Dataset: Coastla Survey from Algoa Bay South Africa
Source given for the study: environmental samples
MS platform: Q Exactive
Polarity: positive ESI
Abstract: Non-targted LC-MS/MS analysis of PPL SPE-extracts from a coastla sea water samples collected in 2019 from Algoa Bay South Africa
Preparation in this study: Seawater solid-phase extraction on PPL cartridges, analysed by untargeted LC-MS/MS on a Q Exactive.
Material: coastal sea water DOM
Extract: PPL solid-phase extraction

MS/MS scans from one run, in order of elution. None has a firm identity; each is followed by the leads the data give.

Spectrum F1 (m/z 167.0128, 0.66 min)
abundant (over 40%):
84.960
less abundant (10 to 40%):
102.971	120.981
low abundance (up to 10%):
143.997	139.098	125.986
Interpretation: Likely inorganic or metal-containing ion. Estimated probability 0.80.

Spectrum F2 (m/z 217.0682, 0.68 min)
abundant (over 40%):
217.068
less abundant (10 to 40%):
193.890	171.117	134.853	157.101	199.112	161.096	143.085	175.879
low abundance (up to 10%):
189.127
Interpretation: Likely inorganic or metal-containing ion. A better scan would help confirm this. Estimated probability 0.78.

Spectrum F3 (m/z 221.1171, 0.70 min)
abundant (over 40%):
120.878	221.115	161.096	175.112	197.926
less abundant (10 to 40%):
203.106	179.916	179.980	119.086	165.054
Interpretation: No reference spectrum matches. No formula scored well. Losses from the precursor: H2O to 203.106, CH2O2 to 175.112, C4H8 to 165.054, C2H4O2 to 161.096. Low-mass fragments fit 119.086 C9H11+.
